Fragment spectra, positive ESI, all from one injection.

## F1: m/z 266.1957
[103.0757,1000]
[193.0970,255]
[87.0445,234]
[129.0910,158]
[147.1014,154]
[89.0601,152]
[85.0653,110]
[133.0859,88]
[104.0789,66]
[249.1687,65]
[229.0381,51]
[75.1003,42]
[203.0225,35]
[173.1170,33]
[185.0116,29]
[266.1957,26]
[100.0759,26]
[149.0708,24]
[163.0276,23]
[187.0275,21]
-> Tentative composition C12H28NO5+. Estimated probability 0.55. Retention 2.9 min.
Peak assignments: 85.0653 C5H9O+; 87.0445 C4H7O2+; 89.0601 C4H9O2+; 103.0757 C5H11O2+; 129.0910 C7H13O2+; 147.1014 C7H15O3+; 249.1687 C12H25O5+ loss of NH3; 266.1957 C12H28NO5+ precursor
Possible structures for C12H24O5 [M+NH4]+ (probability): 3-[2-[2-[2-(2-methoxyethoxy)ethoxy]ethoxy]ethoxy]prop-1-ene, C=CCOCCOCCOCCOCCOC: 28%; something else: 72%

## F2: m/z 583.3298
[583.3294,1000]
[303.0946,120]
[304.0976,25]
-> [M+Na]+ of C25H52O13; best candidate, uncertain: COCCOCCOCCOCCOCCOCCOCCOCCOCCOCCOCCOCCO. Likely class: Organooxygen compounds. Another ion of the same compound would help confirm this. Estimated probability 0.65. Retention 2.9 min.
Peak assignments: 303.0946 C9H19O11+; 583.3294 C25H52NaO13+ precursor

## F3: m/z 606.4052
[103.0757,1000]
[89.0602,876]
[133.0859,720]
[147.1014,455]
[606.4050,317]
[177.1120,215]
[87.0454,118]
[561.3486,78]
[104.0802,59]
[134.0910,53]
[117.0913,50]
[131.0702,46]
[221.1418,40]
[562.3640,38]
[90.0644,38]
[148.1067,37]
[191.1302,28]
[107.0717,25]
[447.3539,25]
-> C27H60NO13+; most likely C27H56O13 as [M+NH4]+. No structure assigned. Likely class: Organooxygen compounds. Estimated probability 0.73. Retention 2.9 min.
Peak assignments: 87.0454 C4H7O2+; 89.0602 C4H9O2+; 103.0757 C5H11O2+; 117.0913 C6H13O2+; 131.0702 C6H11O3+; 147.1014 C7H15O3+; 177.1120 C8H17O4+; 561.3486 C25H53O13+ loss of C2H7N; 606.4050 C27H60NO13+ precursor
Possible structures for C27H56O13 [M+NH4]+ (probability): CCOCCOCCOCCOCCOCCOCCOCCOCCOCCOCCOCCOCCOC: 40%; CCCOCCOCCOCCOCCOCCOCCOCCOCCOCCOCCOCCOCCO: 6%; something else: 54%

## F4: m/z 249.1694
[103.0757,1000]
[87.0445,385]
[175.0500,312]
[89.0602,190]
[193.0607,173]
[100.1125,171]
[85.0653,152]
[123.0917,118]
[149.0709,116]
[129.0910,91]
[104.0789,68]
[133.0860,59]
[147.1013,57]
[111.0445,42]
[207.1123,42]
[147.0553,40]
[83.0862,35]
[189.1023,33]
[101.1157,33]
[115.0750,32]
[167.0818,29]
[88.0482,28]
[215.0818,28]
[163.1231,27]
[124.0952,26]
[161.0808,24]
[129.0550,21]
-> C12H25O5+; most likely C12H24O5 as [M+H]+. No structure assigned. Estimated probability 0.88. Retention 2.9 min.
Peak assignments: 85.0653 C5H9O+; 87.0445 C4H7O2+; 89.0602 C4H9O2+; 103.0757 C5H11O2+; 111.0445 C6H7O2+; 129.0910 C7H13O2+; 147.1013 C7H15O3+

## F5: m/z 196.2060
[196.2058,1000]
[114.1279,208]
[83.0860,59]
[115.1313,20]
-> [M+H]+ of C13H25N, probably N,N-Dicyclohexylmethylamine, CN(C1CCCCC1)C1CCCCC1. Likely class: Organonitrogen compounds. Estimated probability 0.88. Retention 2.9 min.
Peak assignments: 83.0860 C6H11+ (*C1CCCCC1); 114.1279 C7H16N+ (*N(C)C1CCCCC1); 196.2058 C13H26N+ precursor
Possible structures for C13H25N [M+H]+ (probability): N,N-Dicyclohexylmethylamine, CN(C1CCCCC1)C1CCCCC1: 88%; N-hept-6-enylcyclohexanamine, C=CCCCCCNC1CCCCC1: 5%; something else: 7%

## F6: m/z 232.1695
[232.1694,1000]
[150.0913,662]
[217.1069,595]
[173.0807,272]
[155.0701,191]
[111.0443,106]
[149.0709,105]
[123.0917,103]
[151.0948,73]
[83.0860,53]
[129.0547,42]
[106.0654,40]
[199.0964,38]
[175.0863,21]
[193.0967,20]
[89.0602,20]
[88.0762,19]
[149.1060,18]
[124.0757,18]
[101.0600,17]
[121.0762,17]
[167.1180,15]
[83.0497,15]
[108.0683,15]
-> C15H22NO+; most likely C15H21NO as [M+H]+. No structure assigned. Retention 2.9 min.

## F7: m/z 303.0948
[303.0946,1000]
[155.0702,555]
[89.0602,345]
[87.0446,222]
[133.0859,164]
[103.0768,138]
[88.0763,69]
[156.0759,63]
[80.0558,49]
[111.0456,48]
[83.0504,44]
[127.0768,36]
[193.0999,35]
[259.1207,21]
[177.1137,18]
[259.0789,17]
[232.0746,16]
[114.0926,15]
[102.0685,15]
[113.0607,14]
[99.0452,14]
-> By mass alone: 89.0602 C4H9O2+, 88.0763 C4H10NO+, 87.0446 C4H7O2+. Often a marker: 89.0602 (polyethylene glycol unit); isomers are possible. Retention 2.9 min.

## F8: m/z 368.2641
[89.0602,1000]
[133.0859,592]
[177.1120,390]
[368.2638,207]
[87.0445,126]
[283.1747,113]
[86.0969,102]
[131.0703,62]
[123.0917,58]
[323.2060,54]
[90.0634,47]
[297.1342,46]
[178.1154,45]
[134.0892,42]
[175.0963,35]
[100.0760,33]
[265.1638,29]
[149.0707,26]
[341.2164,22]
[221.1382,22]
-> Tentative composition C17H38NO7+. Another ion of the same compound would help confirm this. Estimated probability 0.70. Retention 2.9 min.
Peak assignments: 86.0969 C5H12N+; 87.0445 C4H7O2+; 89.0602 C4H9O2+; 131.0703 C6H11O3+; 177.1120 C8H17O4+; 283.1747 C12H27O7+ loss of C5H11N; 323.2060 C15H31O7+ loss of C2H7N; 368.2638 C17H38NO7+ precursor

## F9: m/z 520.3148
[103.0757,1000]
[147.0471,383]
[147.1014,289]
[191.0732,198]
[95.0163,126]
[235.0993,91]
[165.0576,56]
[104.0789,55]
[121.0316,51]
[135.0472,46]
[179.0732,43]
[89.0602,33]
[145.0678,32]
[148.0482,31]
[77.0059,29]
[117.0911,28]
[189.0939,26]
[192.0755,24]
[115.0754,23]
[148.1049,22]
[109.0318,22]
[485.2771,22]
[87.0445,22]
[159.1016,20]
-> Tentative composition C22H50NO10S+. Estimated probability 0.85. Retention 2.9 min.
Peak assignments: 95.0163 C2H7O2S+; 103.0757 C5H11O2+; 121.0316 C4H9O2S+; 135.0472 C5H11O2S+; 147.0471 C6H11O2S+; 147.1014 C7H15O3+; 165.0576 C6H13O3S+; 179.0732 C7H15O3S+; 191.0732 C8H15O3S+

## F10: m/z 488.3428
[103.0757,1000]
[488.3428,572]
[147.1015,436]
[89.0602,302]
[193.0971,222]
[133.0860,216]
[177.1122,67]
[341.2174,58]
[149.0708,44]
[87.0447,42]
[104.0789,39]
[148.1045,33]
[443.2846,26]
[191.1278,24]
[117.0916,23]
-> Composition C22H50NO10+; not identified further. Likely class: Organooxygen compounds. A better scan would help confirm this. Estimated probability 0.96. Retention 2.9 min.
Peak assignments: 87.0447 C4H7O2+; 89.0602 C4H9O2+; 103.0757 C5H11O2+; 147.1015 C7H15O3+; 177.1122 C8H17O4+; 341.2174 C15H33O8+; 488.3428 C22H50NO10+ precursor

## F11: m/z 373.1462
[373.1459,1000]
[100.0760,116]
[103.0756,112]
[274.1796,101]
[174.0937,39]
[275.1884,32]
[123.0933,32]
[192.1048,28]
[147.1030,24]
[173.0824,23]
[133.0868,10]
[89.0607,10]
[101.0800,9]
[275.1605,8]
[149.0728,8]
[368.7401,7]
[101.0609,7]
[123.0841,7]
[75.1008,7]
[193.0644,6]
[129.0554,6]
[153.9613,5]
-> Tentative composition C15H26NaO9+. Another ion of the same compound would help confirm this. Estimated probability 0.83. Retention 2.9 min.
Peak assignments: 89.0607 C4H9O2+; 101.0609 C5H9O2+; 103.0756 C5H11O2+; 129.0554 C6H9O3+; 147.1030 C7H15O3+; 173.0824 C8H13O4+; 373.1459 C15H26NaO9+ precursor

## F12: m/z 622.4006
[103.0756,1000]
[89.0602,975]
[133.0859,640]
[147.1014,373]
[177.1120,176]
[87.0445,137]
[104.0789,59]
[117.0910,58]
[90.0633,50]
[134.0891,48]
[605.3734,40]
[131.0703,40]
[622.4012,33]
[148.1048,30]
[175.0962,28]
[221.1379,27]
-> [M+NH4]+ of C27H56O14; best candidate, uncertain: COCCOCCOCCOCCOCCOCCOCCOCCOCCOCCOCCOCCOCCO. Likely class: Organooxygen compounds. Estimated probability 0.65. Retention 2.9 min.
Peak assignments: 87.0445 C4H7O2+; 89.0602 C4H9O2+; 103.0756 C5H11O2+; 117.0910 C6H13O2+; 131.0703 C6H11O3+; 147.1014 C7H15O3+; 177.1120 C8H17O4+; 605.3734 C27H57O14+ loss of NH3; 622.4012 C27H60NO14+ precursor
Possible structures for C27H56O14 [M+NH4]+ (probability): COCCOCCOCCOCCOCCOCCOCCOCCOCCOCCOCCOCCOCCO: 65%; something else: 35%

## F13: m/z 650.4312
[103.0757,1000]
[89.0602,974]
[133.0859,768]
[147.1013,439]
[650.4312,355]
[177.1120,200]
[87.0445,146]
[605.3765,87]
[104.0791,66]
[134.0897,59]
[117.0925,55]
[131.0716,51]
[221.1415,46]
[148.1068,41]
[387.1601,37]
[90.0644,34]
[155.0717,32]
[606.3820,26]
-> C29H64NO14+; most likely C29H60O14 as [M+NH4]+. No structure assigned. Likely class: Organooxygen compounds. Estimated probability 0.86. Retention 2.9 min.
Peak assignments: 87.0445 C4H7O2+; 89.0602 C4H9O2+; 103.0757 C5H11O2+; 117.0925 C6H13O2+; 131.0716 C6H11O3+; 147.1013 C7H15O3+; 177.1120 C8H17O4+; 605.3765 C27H57O14+ loss of C2H7N; 650.4312 C29H64NO14+ precursor
Possible structures for C29H60O14 [M+NH4]+ (probability): CCOCCOCCOCCOCCOCCOCCOCCOCCOCCOCCOCCOCCOCCOC: 30%; something else: 70%

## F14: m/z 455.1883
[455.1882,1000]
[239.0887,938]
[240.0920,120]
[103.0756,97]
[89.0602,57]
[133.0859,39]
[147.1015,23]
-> Tentative composition C20H32NaO10+. Estimated probability 0.66. Retention 2.9 min.
Peak assignments: 89.0602 C4H9O2+; 103.0756 C5H11O2+; 455.1882 C20H32NaO10+ precursor

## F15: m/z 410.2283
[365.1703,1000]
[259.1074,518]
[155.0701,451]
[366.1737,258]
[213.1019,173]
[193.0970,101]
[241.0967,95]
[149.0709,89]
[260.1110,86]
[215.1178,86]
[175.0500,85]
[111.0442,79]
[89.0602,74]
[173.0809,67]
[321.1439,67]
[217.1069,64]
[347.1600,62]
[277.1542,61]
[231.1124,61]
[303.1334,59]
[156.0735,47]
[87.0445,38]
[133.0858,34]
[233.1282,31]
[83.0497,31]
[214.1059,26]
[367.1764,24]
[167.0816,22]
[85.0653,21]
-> Tentative composition C20H32N3O6+. Estimated probability 0.53. Retention 3.0 min.
Peak assignments: 89.0602 C4H9O2+; 111.0442 C6H7O2+; 149.0709 C8H9N2O+; 173.0809 C8H13O4+; 175.0500 C9H7N2O2+; 193.0970 C10H13N2O2+; 213.1019 C13H13N2O+; 215.1178 C13H15N2O+; 231.1124 C13H15N2O2+; 277.1542 C15H21N2O3+; 321.1439 C16H21N2O5+ loss of C4H11NO; 347.1600 C18H23N2O5+ loss of C2H9NO; 365.1703 C18H25N2O6+ loss of C2H7N

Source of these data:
Sample origin: Homo sapiens
Mass spectrometer: Q Exactive
Preparation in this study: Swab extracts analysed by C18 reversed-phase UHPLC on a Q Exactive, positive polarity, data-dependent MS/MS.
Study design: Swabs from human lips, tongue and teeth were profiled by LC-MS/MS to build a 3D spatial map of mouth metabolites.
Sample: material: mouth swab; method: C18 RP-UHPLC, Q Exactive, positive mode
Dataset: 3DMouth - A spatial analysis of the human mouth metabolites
